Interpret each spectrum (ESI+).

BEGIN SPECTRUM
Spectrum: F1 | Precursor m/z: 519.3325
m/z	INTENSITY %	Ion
391.299	100	C28H39O+
187.150	74
437.307	72	C29H41O3+ (CH6O4 lost)
419.293	58	C29H39O2+
409.310	52	C28H41O2+
249.148	46	C15H21O3+
455.317	45	C29H43O4+ (CH2O2 + H2O lost)
203.144	44	C14H19O+
201.164	43	C15H21+
205.160	41	C14H21O+
199.148	41	C15H19+
173.134	41	C13H17+
213.163	39	C16H21+
438.312	37	C29H42O3+•
259.170	34	C17H23O2+
392.305	31
175.148	31	C13H19+
393.313	31
161.132	28	C12H17+
133.103	24
145.101	24	C11H13+
353.251	24
245.154	24	C16H21O2+
177.164	23	C13H21+
185.132	22	C14H17+
410.315	21
119.085	21	C9H11+
307.243	20	C23H31+
109.102	19	C8H13+
456.322	19
197.131	18
420.299	17
233.156	17
159.115	16
95.086	16	C7H11+
163.147	15
END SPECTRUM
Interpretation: Tentatively CC1(C)CCC2(C(=O)O)CCC3(C)C(=CCC4C5(C)CC(O)C(O)C(C)(C(=O)O)C5CCC43C)C2C1O or a related isomer (C30H46O7, [M+H]+). Likely class: Prenol lipids. Estimated probability 0.68. Retention 340 s.
Structure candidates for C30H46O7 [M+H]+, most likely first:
  CC1(C)CCC2(C(=O)O)CCC3(C)C(=CCC4C5(C)CC(O)C(O)C(C)(C(=O)O)C5CCC43C)C2C1O (6%)
  Corosin, CC1CCC2(C(=O)O)CCC3(C)C(=CCC4C5(C)CC(O)C(O)C(C)(C(=O)O)C5CCC43C)C2C1(C)O (4%)
  not listed (90%)

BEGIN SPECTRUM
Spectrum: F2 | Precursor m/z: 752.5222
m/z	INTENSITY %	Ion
184.073	100
146.983	50
752.518	44	C42H75NO8P+ (precursor)
569.454	35	C30H66O7P+
693.447	34	C39H66O8P+ (C3H9N lost)
547.474	21	C35H63O4+
570.459	18
694.451	18
337.276	13	C21H37O3+
548.478	6
86.097	5	C5H12N+
709.382	5
164.991	4
185.077	4
695.450	4
502.325	3
END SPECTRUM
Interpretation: Tentative composition C42H75NO8P+. Estimated probability 0.50. Retention 524 s.

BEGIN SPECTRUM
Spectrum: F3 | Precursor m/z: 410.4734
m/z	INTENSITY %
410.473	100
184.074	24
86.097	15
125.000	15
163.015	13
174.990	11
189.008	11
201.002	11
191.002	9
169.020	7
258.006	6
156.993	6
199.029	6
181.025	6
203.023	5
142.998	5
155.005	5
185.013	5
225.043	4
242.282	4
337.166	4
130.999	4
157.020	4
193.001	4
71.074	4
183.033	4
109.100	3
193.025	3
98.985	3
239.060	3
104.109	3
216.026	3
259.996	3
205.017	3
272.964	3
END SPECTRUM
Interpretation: Low-mass fragments fit 142.998 C5H3O5+, 86.097 C5H12N+. Retention 612 s.

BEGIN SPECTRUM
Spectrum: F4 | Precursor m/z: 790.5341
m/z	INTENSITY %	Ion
184.074	100
185.078	21
649.517	15
790.535	13	C45H77NO8P+ (precursor)
164.008	12
186.078	11
747.497	8	C43H72O8P+ (C2H5N lost)
650.524	7
787.595	7
627.537	4	C41H71O4+
786.591	4
748.495	4
651.528	4
120.966	4
END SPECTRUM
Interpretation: Tentative composition C45H77NO8P+. This scan alone may not settle the call. Estimated probability 0.64. Retention 626 s.

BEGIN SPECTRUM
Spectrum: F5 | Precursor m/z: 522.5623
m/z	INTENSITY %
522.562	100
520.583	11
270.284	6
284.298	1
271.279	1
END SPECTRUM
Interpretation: Tentative composition C35H72NO+. Retention 781 s.

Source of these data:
Source given for the study: food metagenome
Acquired on: maXis
Study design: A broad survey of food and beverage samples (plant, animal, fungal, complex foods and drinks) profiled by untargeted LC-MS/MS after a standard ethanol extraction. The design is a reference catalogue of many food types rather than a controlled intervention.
This injection: food category: food_source_plant; setting: solid material, frozen; material: Marmalade_all_flavors; extract: ethanol-water (19:1); method: C18 reverse phase UHPLC, ESI positive, Bruker maXis impact HD
Dataset: GFOP - Food - Beverage - Data set 1
Tags: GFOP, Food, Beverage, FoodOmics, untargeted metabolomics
